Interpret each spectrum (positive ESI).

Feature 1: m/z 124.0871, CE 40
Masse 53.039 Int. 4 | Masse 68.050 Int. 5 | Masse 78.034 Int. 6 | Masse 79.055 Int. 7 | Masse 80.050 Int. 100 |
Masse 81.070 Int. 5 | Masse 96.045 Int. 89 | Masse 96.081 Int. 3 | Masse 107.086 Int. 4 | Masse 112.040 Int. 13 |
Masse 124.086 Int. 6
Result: Likely formula C6H9N3 ([M+H]+, ion C6H10N3+). It comes off at 6.4 min.

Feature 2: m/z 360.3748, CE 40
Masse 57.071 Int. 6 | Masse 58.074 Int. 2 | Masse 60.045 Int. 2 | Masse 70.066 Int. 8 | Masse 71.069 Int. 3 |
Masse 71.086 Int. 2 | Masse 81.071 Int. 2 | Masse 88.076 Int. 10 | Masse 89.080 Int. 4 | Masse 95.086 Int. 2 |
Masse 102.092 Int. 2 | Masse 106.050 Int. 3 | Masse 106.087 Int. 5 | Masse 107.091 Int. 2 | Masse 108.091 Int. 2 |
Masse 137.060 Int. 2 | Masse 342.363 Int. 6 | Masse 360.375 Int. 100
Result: Tentative composition C22H48NO2+. What was isolated is the M+2 isotope of that ion. Estimated probability 0.88. It comes off at 6.5 min.

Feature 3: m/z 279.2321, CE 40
Masse 55.055 Int. 4 <C4H7+> | Masse 57.071 Int. 11 <C4H9+> | Masse 67.055 Int. 46 <C5H7+> | Masse 69.071 Int. 6 <C5H9+> | Masse 79.055 Int. 6 <C6H7+> |
Masse 81.070 Int. 48 <C6H9+> | Masse 83.086 Int. 3 | Masse 93.070 Int. 9 <C7H9+> | Masse 95.086 Int. 40 <C7H11+> | Masse 107.086 Int. 5 <C8H11+> |
Masse 109.101 Int. 16 <C8H13+> | Masse 121.029 Int. 4 | Masse 121.102 Int. 5 <C9H13+> | Masse 123.117 Int. 8 <C9H15+> | Masse 135.117 Int. 4 |
Masse 137.133 Int. 6 <C10H17+> | Masse 149.023 Int. 100 | Masse 279.232 Int. 16 <C18H31O2+ (precursor)>
Result: The ion is C18H31O2+. Likely class: Fatty Acyls. Estimated probability 1.00. It comes off at 6.5 min.

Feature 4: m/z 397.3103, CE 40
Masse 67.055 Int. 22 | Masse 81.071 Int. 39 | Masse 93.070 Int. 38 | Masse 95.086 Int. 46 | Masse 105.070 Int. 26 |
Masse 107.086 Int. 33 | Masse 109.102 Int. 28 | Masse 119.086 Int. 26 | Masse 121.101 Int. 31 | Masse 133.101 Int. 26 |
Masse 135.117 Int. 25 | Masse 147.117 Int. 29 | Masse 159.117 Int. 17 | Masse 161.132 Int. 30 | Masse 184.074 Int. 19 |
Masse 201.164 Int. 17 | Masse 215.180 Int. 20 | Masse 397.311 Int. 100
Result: Low-mass fragments fit 147.117 C11H15+, 135.117 C10H15+, 133.101 C10H13+, 121.101 C9H13+, 119.086 C9H11+, 109.102 C8H13+, 107.086 C8H11+, 105.070 C8H9+, 95.086 C7H11+, 93.070 C7H9+, 81.071 C6H9+, 67.055 C5H7+. No formula scored well. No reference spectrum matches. It comes off at 7.2 min.

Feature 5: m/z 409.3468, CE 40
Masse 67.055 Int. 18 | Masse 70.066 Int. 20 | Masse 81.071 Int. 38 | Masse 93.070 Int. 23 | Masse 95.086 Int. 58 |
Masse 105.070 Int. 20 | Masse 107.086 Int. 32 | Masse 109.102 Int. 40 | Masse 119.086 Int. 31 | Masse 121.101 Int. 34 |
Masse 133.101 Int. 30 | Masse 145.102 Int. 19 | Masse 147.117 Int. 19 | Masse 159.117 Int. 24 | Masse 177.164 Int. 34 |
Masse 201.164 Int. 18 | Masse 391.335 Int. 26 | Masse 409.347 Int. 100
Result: Low-mass fragments fit 147.117 C11H15+, 145.102 C11H13+, 133.101 C10H13+, 121.101 C9H13+, 119.086 C9H11+, 109.102 C8H13+, 107.086 C8H11+, 105.070 C8H9+, 95.086 C7H11+, 93.070 C7H9+, 81.071 C6H9+, 70.066 C4H8N+, 67.055 C5H7+. Possible markers: 70.066 (proline immonium). No formula scored well. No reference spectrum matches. It comes off at 7.6 min.

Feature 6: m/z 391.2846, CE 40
Masse 67.055 Int. 15 <C5H7+> | Masse 81.071 Int. 26 <C6H9+> | Masse 93.070 Int. 17 <C7H9+> | Masse 95.086 Int. 29 <C7H11+> | Masse 105.070 Int. 25 <C8H9+> |
Masse 107.086 Int. 17 <C8H11+> | Masse 109.102 Int. 16 <C8H13+> | Masse 119.086 Int. 18 <C9H11+> | Masse 133.101 Int. 22 <C10H13+> | Masse 145.102 Int. 25 <C11H13+> |
Masse 147.117 Int. 16 <C11H15+> | Masse 149.023 Int. 100 <C8H5O3+> | Masse 159.117 Int. 32 <C12H15+> | Masse 165.091 Int. 55 <C10H13O2+> | Masse 309.258 Int. 17 <C23H33+> |
Masse 337.254 Int. 18 <C24H33O+> | Masse 355.263 Int. 83 <C24H35O2+> | Masse 373.274 Int. 46 <C24H37O3+>
Result: [M+H]+ of C24H38O4; probably 12-Ketolithocholic acid, CC(CCC(=O)O)C1CCC2C3CCC4CC(O)CCC4(C)C3CC(=O)C12C or a near isomer. Likely class: Steroids and steroid derivatives. Estimated probability 0.73. It comes off at 7.8 min.
Structure candidates for C24H38O4 [M+H]+, most likely first: 12-Ketolithocholic acid, CC(CCC(=O)O)C1CCC2C3CCC4CC(O)CCC4(C)C3CC(=O)C12C, p=14%; 3beta-Hydroxy-11-oxo-5beta-cholan-24-oic Acid, CC(CCC(=O)O)C1CCC2C3CCC4CC(O)CCC4(C)C3C(=O)CC12C, p=12%; 3alpha,7beta-Dihydroxy-5beta-chol-22-en-24-oic Acid, CC(C=CC(=O)O)C1CCC2C3C(O)CC4CC(O)CCC4(C)C3CCC12C, p=6%; 7beta-Hydroxy-12-oxo-5beta-cholan-24-oic Acid, CC(CCC(=O)O)C1CCC2C3C(O)CC4CCCCC4(C)C3CC(=O)C12C, p=5%; something else, p=63%

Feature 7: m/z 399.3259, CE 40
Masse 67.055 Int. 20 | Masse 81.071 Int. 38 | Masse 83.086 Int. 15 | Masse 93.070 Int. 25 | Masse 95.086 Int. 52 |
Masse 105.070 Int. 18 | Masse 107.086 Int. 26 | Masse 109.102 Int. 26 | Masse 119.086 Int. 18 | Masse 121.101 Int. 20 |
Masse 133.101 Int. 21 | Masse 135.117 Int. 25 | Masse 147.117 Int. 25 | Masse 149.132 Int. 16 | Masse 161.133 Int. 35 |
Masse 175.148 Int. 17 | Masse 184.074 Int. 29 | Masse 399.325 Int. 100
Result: Low-mass fragments fit 161.133 C12H17+, 149.132 C11H17+, 135.117 C10H15+, 133.101 C10H13+, 121.101 C9H13+, 119.086 C9H11+, 109.102 C8H13+, 107.086 C8H11+, 105.070 C8H9+, 95.086 C7H11+, 93.070 C7H9+, 83.086 C6H11+, 81.071 C6H9+, 67.055 C5H7+. No formula scored well. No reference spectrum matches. It comes off at 8.5 min.

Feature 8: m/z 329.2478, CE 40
Masse 67.055 Int. 23 <C5H7+> | Masse 69.071 Int. 14 <C5H9+> | Masse 79.055 Int. 16 <C6H7+> | Masse 81.071 Int. 24 <C6H9+> | Masse 91.055 Int. 23 <C7H7+> |
Masse 93.070 Int. 29 <C7H9+> | Masse 95.086 Int. 24 <C7H11+> | Masse 98.985 Int. 27 | Masse 105.070 Int. 18 <C8H9+> | Masse 107.086 Int. 17 <C8H11+> |
Masse 119.086 Int. 20 <C9H11+> | Masse 121.101 Int. 20 <C9H13+> | Masse 129.018 Int. 29 | Masse 131.086 Int. 20 <C10H11+> | Masse 133.101 Int. 17 <C10H13+> |
Masse 135.117 Int. 14 <C10H15+> | Masse 145.101 Int. 17 <C11H13+> | Masse 329.248 Int. 100 <C22H33O2+ (precursor)>
Result: The ion is C22H33O2+. Likely class: Fatty Acyls. Estimated probability 1.00. It comes off at 8.7 min.

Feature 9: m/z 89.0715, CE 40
Masse 72.045 Int. 100 <C3H6NO+> | Masse 72.081 Int. 5 | Masse 89.072 Int. 9 <C3H9N2O+ (precursor)>
Result: Likely formula C3H8N2O ([M+H]+, ion C3H9N2O+). Estimated probability 0.85. The spectrum may be mixed. It comes off at 8.8 min.
Structure candidates for C3H8N2O [M+H]+, most likely first: 1,1-Dimethylurea, CN(C)C(N)=O, p=7%; alaninamide, CC(N)C(N)=O, p=4%; beta-alaninamide, NCCC(N)=O, p=3%; something else, p=86%

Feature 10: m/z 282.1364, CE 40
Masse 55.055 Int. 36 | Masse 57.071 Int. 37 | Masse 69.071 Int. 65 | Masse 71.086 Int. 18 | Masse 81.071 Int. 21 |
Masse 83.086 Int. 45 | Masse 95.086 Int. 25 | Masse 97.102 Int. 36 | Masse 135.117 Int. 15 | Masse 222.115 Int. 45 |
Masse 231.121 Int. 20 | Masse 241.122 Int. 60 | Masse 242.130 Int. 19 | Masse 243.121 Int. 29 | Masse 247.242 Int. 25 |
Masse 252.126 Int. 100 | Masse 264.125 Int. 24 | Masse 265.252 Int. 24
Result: Precursor loses CH2O to 252.126, C2H4O2 to 222.115. Low-mass fragments fit 135.117 C10H15+, 97.102 C7H13+, 95.086 C7H11+, 83.086 C6H11+, 81.071 C6H9+, 71.086 C5H11+, 69.071 C5H9+, 57.071 C4H9+, 55.055 C4H7+. Tentative formulas, best first: C13H21N3O2P+ (score 0.12, explains 72%). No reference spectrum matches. The spectrum may be mixed. It comes off at 8.9 min.

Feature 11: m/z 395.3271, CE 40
Masse 81.071 Int. 5 <C6H9+> | Masse 86.097 Int. 5 <C5H12N+> | Masse 96.069 Int. 4 | Masse 97.076 Int. 4 <C5H9N2+> | Masse 109.077 Int. 4 <C6H9N2+> |
Masse 122.084 Int. 4 <C7H10N2+•> | Masse 135.092 Int. 11 <C8H11N2+> | Masse 137.071 Int. 11 <C7H9N2O+> | Masse 150.079 Int. 4 <C8H10N2O+•> | Masse 199.108 Int. 9 <C9H15N2O3+> |
Masse 307.311 Int. 6 <C20H39N2+> | Masse 331.311 Int. 10 <C22H39N2+> | Masse 334.297 Int. 5 | Masse 335.307 Int. 11 <C21H39N2O+> | Masse 347.306 Int. 38 <C22H39N2O+> |
Masse 359.307 Int. 10 <C23H39N2O+> | Masse 377.316 Int. 22 | Masse 395.328 Int. 100 <C23H43N2O3+ (precursor)>
Result: Tentative composition C23H43N2O3+. Estimated probability 0.78. It comes off at 9.0 min.

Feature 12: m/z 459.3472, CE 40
Masse 55.055 Int. 9 <C4H7+> | Masse 69.071 Int. 16 <C5H9+> | Masse 81.071 Int. 11 <C6H9+> | Masse 83.086 Int. 8 <C6H11+> | Masse 95.086 Int. 12 <C7H11+> |
Masse 107.086 Int. 6 <C8H11+> | Masse 109.102 Int. 9 <C8H13+> | Masse 137.097 Int. 9 <C9H13O+> | Masse 149.096 Int. 15 <C10H13O+> | Masse 163.112 Int. 7 <C11H15O+> |
Masse 165.091 Int. 100 <C10H13O2+> | Masse 177.091 Int. 9 <C11H13O2+> | Masse 191.107 Int. 8 <C12H15O2+> | Masse 203.107 Int. 6 <C13H15O2+> | Masse 205.123 Int. 12 <C13H17O2+> |
Masse 413.344 Int. 6 <C28H45O2+> | Masse 441.337 Int. 17 <C29H45O3+> | Masse 459.346 Int. 8 <C29H47O4+ (precursor)>
Result: Likely formula C29H46O4 ([M+H]+, ion C29H47O4+). Likely class: Prenol lipids. Estimated probability 0.73. It comes off at 9.1 min.
Structure candidates for C29H46O4 [M+H]+, most likely first: CC(=CCCC(C)CCCC(C)CCCC1(C)CCc2c(C)c(O)c(C)c(C)c2O1)C(=O)O (in silico), p=14%; Cc1c(C)c2c(c(C=O)c1O)CCC(C)(C(=O)CCC(C)CCCC(C)CCCC(C)C)O2, p=10%; something else, p=76%

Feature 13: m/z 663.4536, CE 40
Masse 57.071 Int. 58 <C4H9+> | Masse 89.060 Int. 9 | Masse 91.055 Int. 7 <C7H7+> | Masse 147.117 Int. 8 <C11H15+> | Masse 251.047 Int. 18 <C12H12O4P+> |
Masse 327.077 Int. 100 | Masse 328.082 Int. 9 | Masse 383.140 Int. 66 | Masse 384.144 Int. 6 | Masse 439.203 Int. 70 <C26H32O4P+> |
Masse 440.205 Int. 9 | Masse 495.265 Int. 50 | Masse 496.270 Int. 6 | Masse 551.329 Int. 55 <C34H48O4P+> | Masse 552.331 Int. 9 |
Masse 607.391 Int. 43 <C38H56O4P+> | Masse 608.394 Int. 9 | Masse 663.450 Int. 11 <C42H64O4P+ (precursor)>
Result: The ion is C42H64O4P+. Likely class: Organic phosphoric acids and derivatives. Estimated probability 1.00. It comes off at 10.0 min.

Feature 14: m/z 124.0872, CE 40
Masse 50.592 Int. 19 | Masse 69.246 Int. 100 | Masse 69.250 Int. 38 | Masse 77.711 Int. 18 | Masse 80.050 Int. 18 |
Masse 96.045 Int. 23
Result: Likely formula C6H9N3 ([M+H]+, ion C6H10N3+). It comes off at 10.1 min.

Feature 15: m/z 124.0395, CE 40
Masse 53.039 Int. 1 <C4H5+> | Masse 55.030 Int. 3 | Masse 55.055 Int. 1 | Masse 68.050 Int. 1 <C4H6N+> | Masse 69.045 Int. 2 |
Masse 70.066 Int. 1 | Masse 78.034 Int. 1 <C5H4N+> | Masse 79.055 Int. 1 | Masse 80.050 Int. 18 <C5H6N+> | Masse 81.070 Int. 2 |
Masse 83.061 Int. 4 | Masse 96.045 Int. 15 <C5H6NO+> | Masse 96.081 Int. 1 | Masse 97.077 Int. 1 | Masse 107.061 Int. 1 |
Masse 111.021 Int. 1 | Masse 112.040 Int. 2 | Masse 124.040 Int. 100 <C6H6NO2+ (precursor)>
Result: Likely formula C6H5NO2 ([M+H]+, ion C6H6NO2+). This scan alone may not settle the call. Estimated probability 0.74. It comes off at 10.2 min.
Structure candidates for C6H5NO2 [M+H]+, most likely first: nicotinic acid, O=C(O)c1cccnc1, p=36%; Isonicotinic acid, O=C(O)c1ccncc1, p=18%; something else, p=46%

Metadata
Sample origin: Mus musculus
MS platform: ABI Sciex 5600 TripleTOF
Preparation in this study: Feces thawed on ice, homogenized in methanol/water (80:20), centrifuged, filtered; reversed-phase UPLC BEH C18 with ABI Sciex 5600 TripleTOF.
Sample: material: Feces; treatment: ovariectomy plus saline injection; sample source: feces; chromatography: Reversed phase; ACQUITY UPLC BEH C18 (100 x 2.1mm,1.7um)
Dataset: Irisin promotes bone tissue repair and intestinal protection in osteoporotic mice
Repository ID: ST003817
